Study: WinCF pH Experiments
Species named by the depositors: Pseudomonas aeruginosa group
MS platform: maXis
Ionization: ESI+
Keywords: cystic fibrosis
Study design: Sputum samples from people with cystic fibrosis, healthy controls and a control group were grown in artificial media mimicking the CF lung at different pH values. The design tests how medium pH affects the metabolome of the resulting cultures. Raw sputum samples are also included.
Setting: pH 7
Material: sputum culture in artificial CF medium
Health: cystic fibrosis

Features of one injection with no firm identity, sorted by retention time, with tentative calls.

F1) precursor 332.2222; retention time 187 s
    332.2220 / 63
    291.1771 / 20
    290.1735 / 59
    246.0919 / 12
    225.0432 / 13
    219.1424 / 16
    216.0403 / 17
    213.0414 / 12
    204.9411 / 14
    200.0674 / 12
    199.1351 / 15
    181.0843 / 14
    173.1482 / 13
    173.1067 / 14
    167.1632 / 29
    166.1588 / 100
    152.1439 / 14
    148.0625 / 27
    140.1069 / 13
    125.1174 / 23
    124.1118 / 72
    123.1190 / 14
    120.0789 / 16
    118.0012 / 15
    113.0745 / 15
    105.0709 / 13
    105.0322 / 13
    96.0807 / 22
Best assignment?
Composition C20H30NO3+; not identified further.

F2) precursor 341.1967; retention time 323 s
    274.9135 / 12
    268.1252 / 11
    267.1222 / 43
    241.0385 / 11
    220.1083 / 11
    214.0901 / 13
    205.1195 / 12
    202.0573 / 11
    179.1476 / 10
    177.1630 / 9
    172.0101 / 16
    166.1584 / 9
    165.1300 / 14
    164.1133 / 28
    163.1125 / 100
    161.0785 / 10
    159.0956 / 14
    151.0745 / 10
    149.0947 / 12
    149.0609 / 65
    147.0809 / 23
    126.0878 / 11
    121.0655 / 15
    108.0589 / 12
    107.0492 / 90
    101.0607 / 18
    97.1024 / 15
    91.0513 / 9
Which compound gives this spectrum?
By mass alone: 166.1584 C11H20N+, 163.1125 C11H15O+, 121.0655 C8H9O+. Formula: undetermined. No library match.

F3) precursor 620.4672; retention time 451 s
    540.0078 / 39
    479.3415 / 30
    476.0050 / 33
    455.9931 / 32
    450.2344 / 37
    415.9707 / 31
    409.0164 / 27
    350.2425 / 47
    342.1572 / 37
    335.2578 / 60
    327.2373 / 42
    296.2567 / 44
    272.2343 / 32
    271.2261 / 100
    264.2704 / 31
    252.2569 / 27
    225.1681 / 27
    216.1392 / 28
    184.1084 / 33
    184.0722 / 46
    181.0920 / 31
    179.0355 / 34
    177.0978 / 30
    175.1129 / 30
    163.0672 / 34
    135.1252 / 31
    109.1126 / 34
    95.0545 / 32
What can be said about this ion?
Tentative composition C33H67NO7P+. A better scan would help confirm this.

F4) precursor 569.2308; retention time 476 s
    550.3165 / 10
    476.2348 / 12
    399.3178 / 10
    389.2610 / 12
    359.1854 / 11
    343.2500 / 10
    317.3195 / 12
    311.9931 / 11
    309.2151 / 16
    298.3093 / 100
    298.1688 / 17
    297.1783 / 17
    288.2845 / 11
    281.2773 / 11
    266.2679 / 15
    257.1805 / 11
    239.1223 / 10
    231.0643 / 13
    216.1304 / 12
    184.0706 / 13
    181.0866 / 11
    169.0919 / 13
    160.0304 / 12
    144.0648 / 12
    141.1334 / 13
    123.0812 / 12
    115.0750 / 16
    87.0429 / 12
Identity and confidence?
By mass alone: 144.0648 C6H10NO3+, 123.0812 C8H11O+, 87.0429 C4H7O2+. Formula: undetermined. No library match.

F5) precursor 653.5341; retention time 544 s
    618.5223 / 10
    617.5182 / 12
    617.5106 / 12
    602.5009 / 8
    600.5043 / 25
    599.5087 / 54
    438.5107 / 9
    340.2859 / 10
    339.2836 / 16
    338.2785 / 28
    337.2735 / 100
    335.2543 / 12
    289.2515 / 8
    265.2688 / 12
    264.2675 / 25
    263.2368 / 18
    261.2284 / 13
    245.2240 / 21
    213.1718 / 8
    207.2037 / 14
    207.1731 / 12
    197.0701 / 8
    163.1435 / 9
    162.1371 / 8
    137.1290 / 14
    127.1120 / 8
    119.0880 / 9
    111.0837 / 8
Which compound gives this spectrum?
Tentative composition C39H73O7+. Another ion of the same compound would help confirm this.

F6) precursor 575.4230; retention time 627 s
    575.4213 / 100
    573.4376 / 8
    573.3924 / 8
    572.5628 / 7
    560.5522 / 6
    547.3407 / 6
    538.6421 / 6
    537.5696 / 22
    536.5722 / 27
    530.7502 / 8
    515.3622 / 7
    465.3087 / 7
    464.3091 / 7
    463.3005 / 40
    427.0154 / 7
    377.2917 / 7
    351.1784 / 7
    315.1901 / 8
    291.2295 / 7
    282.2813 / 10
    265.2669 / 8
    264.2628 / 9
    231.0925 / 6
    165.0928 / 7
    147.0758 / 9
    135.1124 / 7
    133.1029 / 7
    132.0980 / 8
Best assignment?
By mass alone: 147.0758 C5H11N2O3+, 135.1124 C5H15N2O2+. Formula: undetermined. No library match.

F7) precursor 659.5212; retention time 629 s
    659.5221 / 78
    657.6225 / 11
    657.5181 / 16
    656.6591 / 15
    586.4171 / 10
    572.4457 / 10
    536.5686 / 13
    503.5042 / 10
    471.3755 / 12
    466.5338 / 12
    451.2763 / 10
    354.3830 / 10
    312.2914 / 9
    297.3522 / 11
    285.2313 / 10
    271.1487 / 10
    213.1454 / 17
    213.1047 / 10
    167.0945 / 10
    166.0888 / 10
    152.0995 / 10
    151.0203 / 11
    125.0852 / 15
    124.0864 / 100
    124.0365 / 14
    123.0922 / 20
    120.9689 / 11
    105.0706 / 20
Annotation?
By mass alone: 124.0864 C6H10N3+, 123.0922 C7H11N2+, 105.0706 C8H9+. Formula: undetermined. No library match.

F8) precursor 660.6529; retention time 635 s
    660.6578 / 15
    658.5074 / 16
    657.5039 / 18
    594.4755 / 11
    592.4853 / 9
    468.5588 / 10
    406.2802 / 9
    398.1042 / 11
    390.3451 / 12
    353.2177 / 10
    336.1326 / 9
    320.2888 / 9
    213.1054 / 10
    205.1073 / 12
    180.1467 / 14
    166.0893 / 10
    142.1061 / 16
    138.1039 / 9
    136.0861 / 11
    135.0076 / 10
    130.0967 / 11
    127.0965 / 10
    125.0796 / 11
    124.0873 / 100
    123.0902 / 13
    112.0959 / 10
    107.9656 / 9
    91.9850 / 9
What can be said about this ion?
By mass alone: 136.0861 C7H10N3+, 130.0967 C5H12N3O+. Formula: undetermined. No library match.

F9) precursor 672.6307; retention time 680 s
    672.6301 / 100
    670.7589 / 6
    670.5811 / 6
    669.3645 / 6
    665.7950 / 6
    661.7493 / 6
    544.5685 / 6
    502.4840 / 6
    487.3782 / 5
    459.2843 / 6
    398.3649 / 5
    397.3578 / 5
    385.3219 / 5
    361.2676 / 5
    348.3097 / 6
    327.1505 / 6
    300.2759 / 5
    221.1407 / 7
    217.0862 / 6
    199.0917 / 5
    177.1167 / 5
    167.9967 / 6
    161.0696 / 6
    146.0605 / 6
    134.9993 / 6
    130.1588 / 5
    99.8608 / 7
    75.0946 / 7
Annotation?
Tentative composition C42H83NNaO3+. Another ion of the same compound would help confirm this.

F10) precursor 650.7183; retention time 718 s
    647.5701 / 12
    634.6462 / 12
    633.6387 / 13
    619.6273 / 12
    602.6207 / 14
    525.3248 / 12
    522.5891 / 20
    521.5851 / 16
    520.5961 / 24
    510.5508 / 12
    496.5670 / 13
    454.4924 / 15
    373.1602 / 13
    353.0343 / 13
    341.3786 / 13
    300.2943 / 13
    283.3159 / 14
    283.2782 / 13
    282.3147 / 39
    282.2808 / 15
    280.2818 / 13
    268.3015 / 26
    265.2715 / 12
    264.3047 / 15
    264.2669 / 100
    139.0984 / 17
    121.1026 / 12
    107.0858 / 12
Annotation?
By mass alone: 107.0858 C8H11+. Candidate ion formulas, none certain: C44H92NO+, score 0.30. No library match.

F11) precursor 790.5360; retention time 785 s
    790.5385 / 10 (precursor)
    788.6087 / 7
    788.5187 / 6
    747.5060 / 10
    747.4688 / 8
    650.6675 / 6
    649.5096 / 9
    647.4771 / 6 (C39H68O5P+)
    607.5735 / 5
    606.5497 / 11
    605.5475 / 18 (C39H73O4+)
    596.1917 / 6
    510.5602 / 11
    508.5785 / 10
    494.5411 / 8
    341.3144 / 6
    279.1607 / 6
    265.2792 / 5
    186.0742 / 7
    185.0769 / 10
    184.0720 / 100 (C5H15NO4P+)
    164.0073 / 10
    144.1138 / 8
    135.0996 / 5
    125.0805 / 7
    124.0870 / 6
    123.9737 / 6
    109.0979 / 9
Best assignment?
Tentative composition C45H77NO8P+. Estimated probability 0.74.
